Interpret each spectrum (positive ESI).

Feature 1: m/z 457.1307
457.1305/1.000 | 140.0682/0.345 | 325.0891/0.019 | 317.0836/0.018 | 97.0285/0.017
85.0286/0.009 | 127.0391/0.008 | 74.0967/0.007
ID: The ion is C18H26NaO12+. This scan alone may not settle the call. Retention time: 31 s.

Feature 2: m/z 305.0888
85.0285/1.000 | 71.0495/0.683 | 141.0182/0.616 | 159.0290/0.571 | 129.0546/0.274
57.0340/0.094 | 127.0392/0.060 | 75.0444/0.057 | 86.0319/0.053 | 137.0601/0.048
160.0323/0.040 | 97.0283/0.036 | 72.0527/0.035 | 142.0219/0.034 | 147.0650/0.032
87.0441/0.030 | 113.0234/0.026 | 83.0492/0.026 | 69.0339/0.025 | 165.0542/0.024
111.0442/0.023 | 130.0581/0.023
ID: Small ions: 127.0392 C6H7O3+, 85.0285 C4H5O2+, 75.0444 C3H7O2+, 71.0495 C4H7O+, 57.0340 C3H5O+. Tentative formulas, best first: C11H18N2O6P+ (91% of fragment height). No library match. Retention time: 32 s.

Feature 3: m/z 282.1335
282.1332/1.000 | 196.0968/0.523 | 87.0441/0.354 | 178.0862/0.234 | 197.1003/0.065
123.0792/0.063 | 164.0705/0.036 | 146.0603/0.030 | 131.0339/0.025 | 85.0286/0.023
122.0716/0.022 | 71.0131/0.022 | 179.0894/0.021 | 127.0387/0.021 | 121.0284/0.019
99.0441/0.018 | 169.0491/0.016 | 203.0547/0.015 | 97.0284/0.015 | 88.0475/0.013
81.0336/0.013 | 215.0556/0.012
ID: [M+H]+ of C14H19NO5; best candidate, uncertain: Sanfetrinem, COC1CCCC2C1=C(C(=O)O)N1C(=O)C(C(C)O)C21. (p = 0.50). Retention time: 35 s.
Fragment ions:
- 282.1332 C14H20NO5+ precursor
- 196.0968 C10H14NO3+
- 178.0862 C10H12NO2+
- 164.0705 C9H10NO2+
- 146.0603 C9H8NO+
- 131.0339 C5H7O4+
- 87.0441 C4H7O2+
- 85.0286 C4H5O2+
- 71.0131 C3H3O2+
Ranked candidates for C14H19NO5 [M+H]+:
- Sanfetrinem, COC1CCCC2C1=C(C(=O)O)N1C(=O)C(C(C)O)C21 0.50
- COC1CCC2C(=C(C(=O)O)N3C(=O)C(C(C)O)C23)C1 0.08
- something else 0.42

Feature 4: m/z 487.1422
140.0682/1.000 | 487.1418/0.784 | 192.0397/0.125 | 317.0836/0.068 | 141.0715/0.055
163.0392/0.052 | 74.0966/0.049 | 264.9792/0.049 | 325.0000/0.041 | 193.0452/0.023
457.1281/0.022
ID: Best ion formula, uncertain: C19H28NaO13+. Some main peaks are unassigned, so the spectrum may be mixed. Retention time: 37 s.

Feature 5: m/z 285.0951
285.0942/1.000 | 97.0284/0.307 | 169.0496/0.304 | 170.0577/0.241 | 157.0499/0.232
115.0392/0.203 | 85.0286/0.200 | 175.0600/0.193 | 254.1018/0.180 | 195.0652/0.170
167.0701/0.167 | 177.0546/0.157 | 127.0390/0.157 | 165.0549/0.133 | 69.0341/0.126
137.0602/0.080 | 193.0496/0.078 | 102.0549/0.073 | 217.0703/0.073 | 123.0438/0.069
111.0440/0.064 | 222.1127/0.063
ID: Mass differences fit C6H10O5 to 123.0438. Small ions: 127.0390 C6H7O3+, 115.0392 C5H7O3+, 102.0549 C4H8NO2+, 85.0286 C4H5O2+, 69.0341 C4H5O+. Formula: undetermined. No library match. Retention time: 31 s.

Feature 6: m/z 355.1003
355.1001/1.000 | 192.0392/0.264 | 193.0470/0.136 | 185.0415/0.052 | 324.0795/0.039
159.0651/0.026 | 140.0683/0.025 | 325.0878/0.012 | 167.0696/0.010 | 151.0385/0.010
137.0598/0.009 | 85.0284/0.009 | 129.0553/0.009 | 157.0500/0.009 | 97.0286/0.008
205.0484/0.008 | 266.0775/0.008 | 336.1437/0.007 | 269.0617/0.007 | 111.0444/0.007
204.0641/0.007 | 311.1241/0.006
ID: C14H20NaO9+; most likely C14H20O9 as [M+Na]+. No structure assigned. (p = 0.82). Retention time: 35 s.
Fragment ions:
- 355.1001 C14H20NaO9+ precursor
- 325.0878 C13H18NaO8+
- 193.0470 C8H10NaO4+
- 192.0392 C8H9NaO4+•
- 185.0415 C6H10NaO5+
- 159.0651 C7H11O4+
Ranked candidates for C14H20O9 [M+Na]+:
- Leonuriside A, COc1cc(O)cc(OC)c1OC1OC(CO)C(O)C(O)C1O 0.08
- Koaburaside, COc1cc(OC2OC(CO)C(O)C(O)C2O)cc(OC)c1O 0.05
- something else 0.87

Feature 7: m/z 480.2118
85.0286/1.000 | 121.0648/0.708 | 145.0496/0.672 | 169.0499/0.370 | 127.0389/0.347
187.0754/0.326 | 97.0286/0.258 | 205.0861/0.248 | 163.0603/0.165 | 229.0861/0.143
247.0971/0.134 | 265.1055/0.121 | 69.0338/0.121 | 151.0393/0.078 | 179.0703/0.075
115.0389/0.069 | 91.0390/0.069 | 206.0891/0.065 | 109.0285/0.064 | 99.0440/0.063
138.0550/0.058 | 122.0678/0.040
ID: Small ions: 138.0550 C7H8NO2+, 121.0648 C8H9O+, 115.0389 C5H7O3+, 109.0285 C6H5O2+, 97.0286 C5H5O2+, 91.0390 C3H7O3+, 85.0286 C4H5O2+, 69.0338 C4H5O+. Tentative formulas, best first: C26H30N3O6+ (100% of fragment height). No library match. Retention time: 32 s.

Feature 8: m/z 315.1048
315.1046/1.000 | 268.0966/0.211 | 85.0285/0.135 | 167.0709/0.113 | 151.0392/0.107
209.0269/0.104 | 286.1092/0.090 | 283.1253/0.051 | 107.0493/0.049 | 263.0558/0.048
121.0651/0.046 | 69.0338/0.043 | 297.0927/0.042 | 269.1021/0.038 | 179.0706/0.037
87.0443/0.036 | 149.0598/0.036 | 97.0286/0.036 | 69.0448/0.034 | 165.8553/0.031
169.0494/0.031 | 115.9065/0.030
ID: Best ion formula, uncertain: C12H20NaO8+. (p = 0.71). Retention time: 36 s.
Fragment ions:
- 315.1046 C12H20NaO8+ precursor
- 209.0269 C4H10NaO8+
- 179.0706 C10H11O3+
- 169.0494 C8H9O4+
- 167.0709 C9H11O3+
- 151.0392 C8H7O3+
- 149.0598 C9H9O2+
- 121.0651 C8H9O+
- 107.0493 C7H7O+
- 97.0286 C5H5O2+
- 87.0443 C4H7O2+
- 85.0285 C4H5O2+
- 69.0338 C4H5O+

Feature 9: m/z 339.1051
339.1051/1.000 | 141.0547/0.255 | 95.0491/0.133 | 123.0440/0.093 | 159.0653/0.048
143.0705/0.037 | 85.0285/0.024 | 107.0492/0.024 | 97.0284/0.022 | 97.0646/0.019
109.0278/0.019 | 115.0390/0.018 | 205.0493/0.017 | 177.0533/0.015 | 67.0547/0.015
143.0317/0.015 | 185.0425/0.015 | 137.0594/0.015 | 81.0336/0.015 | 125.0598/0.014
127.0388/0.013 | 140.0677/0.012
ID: Small ions: 143.0705 C7H11O3+, 141.0547 C7H9O3+, 125.0598 C7H9O2+, 115.0390 C5H7O3+, 107.0492 C7H7O+, 85.0285 C4H5O2+, 81.0336 C5H5O+, 67.0547 C5H7+. Tentative formulas, best first: C14H20NaO8+ (97% of fragment height). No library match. Retention time: 34 s.

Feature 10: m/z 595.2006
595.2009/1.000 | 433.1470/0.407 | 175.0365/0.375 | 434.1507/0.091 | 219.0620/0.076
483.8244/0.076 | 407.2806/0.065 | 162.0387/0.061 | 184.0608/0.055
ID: Best ion formula, uncertain: C26H36NaO14+. (p = 0.82). Retention time: 31 s.
Fragment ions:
- 595.2009 C26H36NaO14+ precursor
- 433.1470 C20H26NaO9+
- 219.0620 C10H12NaO4+
- 175.0365 C8H8NaO3+

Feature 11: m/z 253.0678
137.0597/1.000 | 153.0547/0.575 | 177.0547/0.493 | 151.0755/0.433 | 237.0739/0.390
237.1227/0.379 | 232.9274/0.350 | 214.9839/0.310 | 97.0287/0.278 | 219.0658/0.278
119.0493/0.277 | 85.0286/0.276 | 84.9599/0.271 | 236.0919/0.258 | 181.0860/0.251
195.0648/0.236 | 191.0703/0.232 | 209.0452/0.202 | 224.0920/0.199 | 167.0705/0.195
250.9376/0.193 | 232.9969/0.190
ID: Best ion formula, uncertain: C10H14NaO6+. (p = 0.59). Retention time: 33 s.
Fragment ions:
- 195.0648 C10H11O4+
- 177.0547 C10H9O3+
- 167.0705 C9H11O3+
- 153.0547 C8H9O3+
- 151.0755 C9H11O2+
- 119.0493 C8H7O+
- 97.0287 C5H5O2+
- 85.0286 C4H5O2+

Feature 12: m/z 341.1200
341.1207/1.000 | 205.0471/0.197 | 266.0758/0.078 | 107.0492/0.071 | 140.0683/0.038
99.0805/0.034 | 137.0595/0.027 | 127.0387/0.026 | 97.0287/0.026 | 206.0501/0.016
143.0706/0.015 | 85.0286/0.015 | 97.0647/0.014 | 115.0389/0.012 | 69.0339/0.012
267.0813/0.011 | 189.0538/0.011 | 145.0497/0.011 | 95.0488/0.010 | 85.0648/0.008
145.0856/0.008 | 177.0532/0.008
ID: C14H22NaO8+; most likely C14H22O8 as [M+Na]+. No structure assigned. (p = 0.74). Retention time: 33 s.
Fragment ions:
- 341.1207 C14H22NaO8+ precursor
- 266.0758 C11H15NaO6+•
- 205.0471 C9H10NaO4+
- 189.0538 C11H9O3+
- 177.0532 C8H10NaO3+
- 145.0856 C7H13O3+
- 145.0497 C6H9O4+
- 143.0706 C7H11O3+
- 127.0387 C6H7O3+
- 115.0389 C5H7O3+
- 107.0492 C7H7O+
- 99.0805 C6H11O+
- 97.0647 C6H9O+
- 97.0287 C5H5O2+
- 95.0488 C6H7O+
- 85.0648 C5H9O+
- 85.0286 C4H5O2+
- 69.0339 C4H5O+

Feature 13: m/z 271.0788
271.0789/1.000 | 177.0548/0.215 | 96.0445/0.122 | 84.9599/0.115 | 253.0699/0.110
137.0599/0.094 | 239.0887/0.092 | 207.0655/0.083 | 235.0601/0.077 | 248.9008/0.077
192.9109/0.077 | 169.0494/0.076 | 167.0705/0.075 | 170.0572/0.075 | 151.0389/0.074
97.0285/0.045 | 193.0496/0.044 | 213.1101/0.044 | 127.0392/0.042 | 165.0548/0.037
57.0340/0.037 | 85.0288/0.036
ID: Small ions: 127.0392 C6H7O3+, 97.0285 C5H5O2+, 96.0445 C5H6NO+, 85.0288 C4H5O2+, 57.0340 C3H5O+. Formula: undetermined. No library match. Retention time: 35 s.

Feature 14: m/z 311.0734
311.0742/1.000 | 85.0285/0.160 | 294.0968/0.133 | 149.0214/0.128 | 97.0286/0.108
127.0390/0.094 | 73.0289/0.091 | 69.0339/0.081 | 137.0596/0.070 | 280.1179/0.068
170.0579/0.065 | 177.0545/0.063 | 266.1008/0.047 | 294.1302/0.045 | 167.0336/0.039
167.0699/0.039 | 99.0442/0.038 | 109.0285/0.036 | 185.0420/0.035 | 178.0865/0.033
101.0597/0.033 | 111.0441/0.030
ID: Best ion formula, uncertain: C12H16NaO8+. (p = 0.59). Retention time: 30 s.
Fragment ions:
- 311.0742 C12H16NaO8+ precursor
- 185.0420 C6H10NaO5+
- 177.0545 C10H9O3+
- 170.0579 C8H10O4+•
- 167.0699 C9H11O3+
- 167.0336 C8H7O4+
- 149.0214 C6H6NaO3+
- 127.0390 C6H7O3+
- 111.0441 C6H7O2+
- 109.0285 C6H5O2+
- 101.0597 C5H9O2+
- 99.0442 C5H7O2+
- 97.0286 C5H5O2+
- 85.0285 C4H5O2+
- 73.0289 C3H5O2+
- 69.0339 C4H5O+

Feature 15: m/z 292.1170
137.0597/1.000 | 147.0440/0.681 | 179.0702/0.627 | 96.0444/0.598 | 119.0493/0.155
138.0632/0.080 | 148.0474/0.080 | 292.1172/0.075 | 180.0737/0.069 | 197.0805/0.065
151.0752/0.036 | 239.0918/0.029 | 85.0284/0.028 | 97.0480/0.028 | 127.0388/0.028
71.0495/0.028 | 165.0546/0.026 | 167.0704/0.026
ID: Best ion formula, uncertain: C15H18NO5+. (p = 0.57). Retention time: 33 s.
Fragment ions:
- 292.1172 C15H18NO5+ precursor
- 197.0805 C10H13O4+
- 179.0702 C10H11O3+
- 147.0440 C9H7O2+
- 119.0493 C8H7O+
- 96.0444 C5H6NO+

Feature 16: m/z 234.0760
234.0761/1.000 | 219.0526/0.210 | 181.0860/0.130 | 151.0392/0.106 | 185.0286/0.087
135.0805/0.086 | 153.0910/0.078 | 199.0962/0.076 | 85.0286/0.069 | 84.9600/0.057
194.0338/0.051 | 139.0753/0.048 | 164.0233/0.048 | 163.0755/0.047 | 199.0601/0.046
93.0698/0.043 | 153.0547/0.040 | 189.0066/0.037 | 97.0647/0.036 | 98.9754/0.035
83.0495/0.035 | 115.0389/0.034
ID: Best ion formula, uncertain: C12H12NO4+. (p = 0.86). Retention time: 36 s.
Fragment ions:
- 234.0761 C12H12NO4+ precursor
- 219.0526 C11H9NO4+•
- 163.0755 C10H11O2+
- 153.0547 C8H9O3+
- 151.0392 C8H7O3+
- 135.0805 C9H11O+
- 115.0389 C5H7O3+
- 97.0647 C6H9O+
- 93.0698 C7H9+
- 85.0286 C4H5O2+
- 83.0495 C5H7O+
Ranked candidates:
- Bergapten, COc1c2ccoc2cc2oc(=O)ccc12 as [M+NH4]+ 0.26
- Casimiroin, COc1cc(=O)n(C)c2c3c(ccc12)OCO3 as [M+H]+ 0.04
- O=C1CCC2Oc3cc4c(cc3CN12)OCO4 as [M+H]+ 0.03
- something else 0.67

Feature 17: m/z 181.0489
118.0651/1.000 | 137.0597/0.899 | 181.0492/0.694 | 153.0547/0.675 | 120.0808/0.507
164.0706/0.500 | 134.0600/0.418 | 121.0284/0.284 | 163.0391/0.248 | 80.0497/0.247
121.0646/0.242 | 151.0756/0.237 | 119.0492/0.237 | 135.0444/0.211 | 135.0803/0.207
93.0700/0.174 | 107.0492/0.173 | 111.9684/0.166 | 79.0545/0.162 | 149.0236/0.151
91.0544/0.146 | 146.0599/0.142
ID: Mass differences fit H2O to 163.0391, CO to 153.0547, CH2O2 to 135.0444, C2H4O2 to 121.0284. Small ions: 153.0547 C8H9O3+, 118.0651 C8H8N+, 107.0492 C7H7O+, 93.0700 C7H9+, 91.0544 C7H7+, 79.0545 C6H7+. Formula: undetermined. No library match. Retention time: 36 s.

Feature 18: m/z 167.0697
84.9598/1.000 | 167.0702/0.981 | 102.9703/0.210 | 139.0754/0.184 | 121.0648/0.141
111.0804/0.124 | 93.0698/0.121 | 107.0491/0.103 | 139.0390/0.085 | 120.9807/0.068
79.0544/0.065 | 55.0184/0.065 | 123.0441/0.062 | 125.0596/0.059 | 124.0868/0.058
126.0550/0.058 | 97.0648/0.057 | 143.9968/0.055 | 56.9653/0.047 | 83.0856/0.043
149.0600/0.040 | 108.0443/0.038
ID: The ion is C9H11O3+. Retention time: 37 s.

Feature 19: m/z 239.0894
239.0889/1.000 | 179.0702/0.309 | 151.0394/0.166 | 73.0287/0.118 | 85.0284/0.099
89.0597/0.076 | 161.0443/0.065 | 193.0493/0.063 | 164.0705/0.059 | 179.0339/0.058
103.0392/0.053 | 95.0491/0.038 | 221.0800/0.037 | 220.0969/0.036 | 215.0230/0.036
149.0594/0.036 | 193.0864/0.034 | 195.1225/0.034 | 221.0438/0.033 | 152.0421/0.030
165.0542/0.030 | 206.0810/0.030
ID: Best ion formula, uncertain: C10H16NaO5+. This scan alone may not settle the call. (p = 0.78). Retention time: 38 s.
Fragment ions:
- 239.0889 C10H16NaO5+ precursor
- 179.0702 C10H11O3+
- 165.0542 C9H9O3+
- 161.0443 C6H9O5+
- 151.0394 C8H7O3+
- 149.0594 C9H9O2+
- 103.0392 C4H7O3+
- 95.0491 C6H7O+
- 89.0597 C4H9O2+
- 85.0284 C4H5O2+
- 73.0287 C3H5O2+

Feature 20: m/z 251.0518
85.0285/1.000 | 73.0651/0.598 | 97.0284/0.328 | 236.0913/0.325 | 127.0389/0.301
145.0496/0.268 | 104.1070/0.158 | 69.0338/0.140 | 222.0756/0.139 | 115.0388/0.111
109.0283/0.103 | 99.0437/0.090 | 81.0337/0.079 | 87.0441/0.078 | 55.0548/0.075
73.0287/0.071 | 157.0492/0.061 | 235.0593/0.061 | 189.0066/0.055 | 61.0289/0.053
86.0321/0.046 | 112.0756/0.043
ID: Small ions: 115.0388 C5H7O3+, 97.0284 C5H5O2+, 87.0441 C4H7O2+, 85.0285 C4H5O2+, 81.0337 C5H5O+, 73.0651 C4H9O+, 73.0287 C3H5O2+, 69.0338 C4H5O+, 61.0289 C2H5O2+, 55.0548 C4H7+. Tentative formulas, best first: C8H15N2O3S2+ (73% of fragment height). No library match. Retention time: 30 s.

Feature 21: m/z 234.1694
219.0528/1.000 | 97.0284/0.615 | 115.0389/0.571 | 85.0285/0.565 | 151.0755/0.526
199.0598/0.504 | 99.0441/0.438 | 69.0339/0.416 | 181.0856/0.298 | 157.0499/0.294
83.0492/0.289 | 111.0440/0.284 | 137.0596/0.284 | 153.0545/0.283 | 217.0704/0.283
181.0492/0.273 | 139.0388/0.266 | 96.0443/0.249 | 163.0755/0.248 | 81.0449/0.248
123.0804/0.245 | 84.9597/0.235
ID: Best ion formula, uncertain: C11H24NO4+. This scan alone may not settle the call. Retention time: 31 s.

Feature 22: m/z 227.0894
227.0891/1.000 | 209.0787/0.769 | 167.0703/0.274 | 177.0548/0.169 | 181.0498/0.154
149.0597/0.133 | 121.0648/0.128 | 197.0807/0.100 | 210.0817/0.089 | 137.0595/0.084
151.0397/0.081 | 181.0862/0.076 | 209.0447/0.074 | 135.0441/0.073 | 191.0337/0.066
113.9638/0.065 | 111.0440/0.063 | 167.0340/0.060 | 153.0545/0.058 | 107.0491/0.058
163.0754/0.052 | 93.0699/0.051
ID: Mass differences fit H2O to 209.0787. Formula: undetermined. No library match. Retention time: 37 s.

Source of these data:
Source: Mus musculus
MS platform: Q Exactive
Preparation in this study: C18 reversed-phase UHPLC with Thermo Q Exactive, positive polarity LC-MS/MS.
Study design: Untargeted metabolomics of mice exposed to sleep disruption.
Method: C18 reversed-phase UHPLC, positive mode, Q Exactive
Treatment: sleep disruption (group not specified)
Strain: C57BL/6N
Title: ONR MouseStudy
